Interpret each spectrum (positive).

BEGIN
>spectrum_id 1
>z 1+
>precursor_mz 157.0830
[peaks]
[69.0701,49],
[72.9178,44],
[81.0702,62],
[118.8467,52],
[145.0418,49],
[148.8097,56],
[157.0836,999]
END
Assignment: The ion is C6H14NaO3+. Another ion of the same compound would help confirm this. Retention 13.7 min.

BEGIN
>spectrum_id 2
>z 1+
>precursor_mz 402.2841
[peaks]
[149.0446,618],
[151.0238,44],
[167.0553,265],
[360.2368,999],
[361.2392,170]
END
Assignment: Reads as siloxane background ion. Retention 13.7 min.

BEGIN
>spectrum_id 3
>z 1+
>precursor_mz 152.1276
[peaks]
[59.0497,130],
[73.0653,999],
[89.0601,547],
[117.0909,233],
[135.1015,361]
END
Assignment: Likely 2-(2-Ethoxyethoxy)ethanol, CCOCCOCCO (C6H14O3, [M+NH4]+). Retention 13.7 min.
Annotated peaks: 59.0497 C3H7O+ (loss of C3H11NO2); 73.0653 C4H9O+ (*CCOCC); 89.0601 C4H9O2+ (loss of C2H9NO); 117.0909 C6H13O2+ (loss of H2O + NH3); 135.1015 C6H15O3+ (loss of NH3)
Structure candidates for C6H14O3 [M+NH4]+, most likely first: 2-(2-Ethoxyethoxy)ethanol, CCOCCOCCO, p=0.81; none of these, p=0.19

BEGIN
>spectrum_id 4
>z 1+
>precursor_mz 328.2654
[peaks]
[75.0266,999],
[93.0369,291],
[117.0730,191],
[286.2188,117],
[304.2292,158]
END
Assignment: Neutral losses: C3H6 to 286.2188. Ranked ion formulas (unconfirmed): C19H38NOS+ 0.46. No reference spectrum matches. Retention 13.8 min.

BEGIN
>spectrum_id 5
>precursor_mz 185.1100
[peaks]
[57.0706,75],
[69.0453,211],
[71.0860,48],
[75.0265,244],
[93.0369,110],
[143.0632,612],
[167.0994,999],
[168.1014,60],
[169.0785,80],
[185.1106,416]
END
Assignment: Neutral losses: H2O to 167.0994, C3H6 to 143.0632. By mass alone: 69.0453 C3H5N2+, 57.0706 C4H9+. Formula: undetermined. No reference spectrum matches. Retention 13.8 min.

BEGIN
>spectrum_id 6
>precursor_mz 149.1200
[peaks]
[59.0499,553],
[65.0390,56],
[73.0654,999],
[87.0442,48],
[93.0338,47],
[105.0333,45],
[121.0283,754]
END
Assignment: Formula: undetermined. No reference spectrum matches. Retention 13.8 min.

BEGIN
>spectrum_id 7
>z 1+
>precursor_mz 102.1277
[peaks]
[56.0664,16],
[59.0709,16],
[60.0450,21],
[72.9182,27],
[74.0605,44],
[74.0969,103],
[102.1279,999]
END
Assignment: The ion is C6H16N+. A better scan would help confirm this. Retention 13.8 min.

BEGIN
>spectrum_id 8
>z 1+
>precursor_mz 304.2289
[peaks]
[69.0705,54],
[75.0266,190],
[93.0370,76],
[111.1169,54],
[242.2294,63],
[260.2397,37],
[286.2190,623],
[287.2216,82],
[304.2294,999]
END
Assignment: Neutral losses: H2O to 286.2190. By mass alone: 111.1169 C8H15+, 69.0705 C5H9+. Ranked ion formulas (unconfirmed): C16H34NO2S+ 0.28. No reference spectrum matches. Retention 13.8 min.

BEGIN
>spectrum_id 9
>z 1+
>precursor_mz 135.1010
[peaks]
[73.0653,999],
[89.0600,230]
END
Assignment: Likely 2-(2-Ethoxyethoxy)ethanol, CCOCCOCCO (C6H14O3, [M+H]+). Retention 13.8 min.
Annotated peaks: 73.0653 C4H9O+ (*CCOCC); 89.0600 C4H9O2+ (loss of C2H6O)
Structure candidates for C6H14O3 [M+H]+, most likely first: 2-(2-Ethoxyethoxy)ethanol, CCOCCOCCO, p=0.80; none of these, p=0.20

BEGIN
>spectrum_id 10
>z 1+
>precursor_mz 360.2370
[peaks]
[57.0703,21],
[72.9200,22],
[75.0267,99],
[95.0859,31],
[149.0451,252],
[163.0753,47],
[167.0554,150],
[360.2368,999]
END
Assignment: Reads as siloxane background ion. Retention 13.9 min.

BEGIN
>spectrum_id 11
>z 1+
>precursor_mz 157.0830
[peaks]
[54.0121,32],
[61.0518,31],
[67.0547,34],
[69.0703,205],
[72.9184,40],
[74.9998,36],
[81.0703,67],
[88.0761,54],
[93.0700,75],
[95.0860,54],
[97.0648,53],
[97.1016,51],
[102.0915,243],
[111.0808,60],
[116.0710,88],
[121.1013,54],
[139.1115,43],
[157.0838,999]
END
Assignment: The ion is C6H14NaO3+. Another ion of the same compound would help confirm this. Retention 13.9 min.

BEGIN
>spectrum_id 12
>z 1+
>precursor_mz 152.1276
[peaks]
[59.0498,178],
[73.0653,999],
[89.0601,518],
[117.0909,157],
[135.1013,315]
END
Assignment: Likely 2-(2-Ethoxyethoxy)ethanol, CCOCCOCCO (C6H14O3, [M+NH4]+). Retention 13.9 min.
Annotated peaks: 59.0498 C3H7O+ (loss of C3H11NO2); 73.0653 C4H9O+ (*CCOCC); 89.0601 C4H9O2+ (loss of C2H9NO); 117.0909 C6H13O2+ (loss of H2O + NH3); 135.1013 C6H15O3+ (loss of NH3)
Structure candidates for C6H14O3 [M+NH4]+, most likely first: 2-(2-Ethoxyethoxy)ethanol, CCOCCOCCO, p=0.81; none of these, p=0.19

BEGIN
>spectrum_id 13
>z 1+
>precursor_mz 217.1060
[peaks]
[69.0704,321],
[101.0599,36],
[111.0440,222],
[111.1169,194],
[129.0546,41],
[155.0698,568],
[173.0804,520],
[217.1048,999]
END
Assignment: Ranked ion formulas (unconfirmed): C10H17O5+ 0.81; C9H14N4NaO+ 0.18. If right, neutral C10H16O5, [M+H]+. Under C10H17O5+: fragment formulas: 173.0804 C8H13O4+, 155.0698 C8H11O3+, 129.0546 C6H9O3+, 111.1169 C8H15+, 111.0440 C6H7O2+, 101.0599 C5H9O2+, 69.0704 C5H9+. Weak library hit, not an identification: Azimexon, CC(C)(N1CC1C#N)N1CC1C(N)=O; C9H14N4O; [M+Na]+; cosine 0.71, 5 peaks. Retention 13.9 min.

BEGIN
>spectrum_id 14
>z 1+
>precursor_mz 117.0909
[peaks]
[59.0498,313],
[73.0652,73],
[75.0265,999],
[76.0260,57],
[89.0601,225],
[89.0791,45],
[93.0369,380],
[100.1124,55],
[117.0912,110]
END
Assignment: The ion is C6H13O2+. A better scan would help confirm this. Much of the strong signal is not assigned to this ion. Retention 13.9 min.

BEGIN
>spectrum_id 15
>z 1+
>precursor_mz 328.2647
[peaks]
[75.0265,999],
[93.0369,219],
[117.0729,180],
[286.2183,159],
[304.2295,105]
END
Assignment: Neutral losses: C3H6 to 286.2183. Ranked ion formulas (unconfirmed): C19H38NOS+ 0.30. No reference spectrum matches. Retention 14.0 min.

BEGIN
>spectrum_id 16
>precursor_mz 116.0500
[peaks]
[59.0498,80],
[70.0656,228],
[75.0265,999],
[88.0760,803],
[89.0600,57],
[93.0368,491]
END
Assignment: Formula: undetermined. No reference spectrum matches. Retention 14.0 min.

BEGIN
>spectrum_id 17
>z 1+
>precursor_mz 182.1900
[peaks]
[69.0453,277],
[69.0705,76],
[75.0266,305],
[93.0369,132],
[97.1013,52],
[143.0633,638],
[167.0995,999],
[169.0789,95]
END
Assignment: The ion is C12H24N+. Much of the strong signal is not assigned to this ion. Retention 14.0 min.

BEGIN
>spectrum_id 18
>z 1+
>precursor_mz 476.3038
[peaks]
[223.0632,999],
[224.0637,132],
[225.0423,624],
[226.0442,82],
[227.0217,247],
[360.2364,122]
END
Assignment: Reads as siloxane background ion. Retention 14.0 min.

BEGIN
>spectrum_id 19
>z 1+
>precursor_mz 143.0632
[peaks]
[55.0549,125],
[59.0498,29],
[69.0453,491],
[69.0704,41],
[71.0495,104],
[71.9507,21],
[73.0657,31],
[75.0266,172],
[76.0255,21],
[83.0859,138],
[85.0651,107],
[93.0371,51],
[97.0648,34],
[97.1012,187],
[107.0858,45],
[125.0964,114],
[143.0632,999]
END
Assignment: Ion C6H11N2S+, likely [M+H]+ of C6H10N2S; structure open. A better scan would help confirm this. Retention 14.0 min.
Annotated peaks: 55.0549 C4H7+ (loss of C2H4N2S); 69.0453 C3H5N2+ (loss of C3H6S); 69.0704 C5H9+ (loss of CH2N2S); 75.0266 C3H7S+ (loss of C3H4N2); 83.0859 C6H11+ (loss of N2S); 143.0632 precursor
Structure candidates for C6H10N2S [M+H]+, most likely first: 3-imidazol-1-ylpropane-1-thiol, SCCCn1ccnc1, p=0.43; 1-imidazol-1-ylpropane-2-thiol, CC(S)Cn1ccnc1, p=0.03; none of these, p=0.54

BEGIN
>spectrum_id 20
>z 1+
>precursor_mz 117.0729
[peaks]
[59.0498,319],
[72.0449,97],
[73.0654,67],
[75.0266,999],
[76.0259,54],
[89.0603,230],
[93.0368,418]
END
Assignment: Neutral losses: C3H6 to 75.0266. Formula: undetermined. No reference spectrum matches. Retention 14.0 min.

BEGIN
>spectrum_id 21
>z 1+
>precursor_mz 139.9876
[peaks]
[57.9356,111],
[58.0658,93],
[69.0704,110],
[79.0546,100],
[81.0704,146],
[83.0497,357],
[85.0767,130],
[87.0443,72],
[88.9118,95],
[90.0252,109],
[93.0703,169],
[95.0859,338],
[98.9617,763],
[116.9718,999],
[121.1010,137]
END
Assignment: Reads as inorganic or metal-containing ion. A better scan would help confirm this. Retention 14.0 min.

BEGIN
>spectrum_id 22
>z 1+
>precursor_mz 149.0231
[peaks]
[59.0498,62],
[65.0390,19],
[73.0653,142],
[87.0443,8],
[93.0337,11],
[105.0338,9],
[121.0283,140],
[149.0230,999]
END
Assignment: The ion is C8H5O3+. Retention 14.0 min.

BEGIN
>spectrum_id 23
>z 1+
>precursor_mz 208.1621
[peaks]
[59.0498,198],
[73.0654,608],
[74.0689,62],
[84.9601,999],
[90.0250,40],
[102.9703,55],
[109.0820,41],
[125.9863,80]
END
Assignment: Best ion formula, uncertain: C10H23O4+. What was isolated is the M+1 isotope of that ion. Retention 14.1 min.

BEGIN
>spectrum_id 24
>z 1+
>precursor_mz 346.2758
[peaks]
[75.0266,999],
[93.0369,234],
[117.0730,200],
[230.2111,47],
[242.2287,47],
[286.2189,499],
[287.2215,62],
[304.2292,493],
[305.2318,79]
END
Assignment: Neutral losses: C3H6 to 304.2292. Ranked ion formulas (unconfirmed): C19H40NO2S+ 0.11. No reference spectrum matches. Retention 14.1 min.

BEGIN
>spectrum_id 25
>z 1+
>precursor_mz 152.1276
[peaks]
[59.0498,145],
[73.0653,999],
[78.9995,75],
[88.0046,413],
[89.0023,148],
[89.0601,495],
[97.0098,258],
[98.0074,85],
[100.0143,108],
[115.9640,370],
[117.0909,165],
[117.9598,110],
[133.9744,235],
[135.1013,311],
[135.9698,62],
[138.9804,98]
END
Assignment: [M+NH4]+ of C6H14O3; best candidate, uncertain: 2-(2-Ethoxyethoxy)ethanol, CCOCCOCCO. Retention 14.1 min.
Annotated peaks: 59.0498 C3H7O+ (loss of C3H11NO2); 73.0653 C4H9O+ (loss of C2H9NO2); 89.0601 C4H9O2+ (loss of C2H9NO); 117.0909 C6H13O2+ (loss of H2O + NH3); 135.1013 C6H15O3+ (loss of NH3)
Structure candidates for C6H14O3 [M+NH4]+, most likely first: 2-(2-Ethoxyethoxy)ethanol, CCOCCOCCO, p=0.64; none of these, p=0.36

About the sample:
The study covers: Bacteria, Fungi
Acquired on: Q Exactive Plus
This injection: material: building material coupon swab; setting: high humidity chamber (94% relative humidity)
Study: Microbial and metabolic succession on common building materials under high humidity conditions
Keywords: metabolomics, built environment
MassIVE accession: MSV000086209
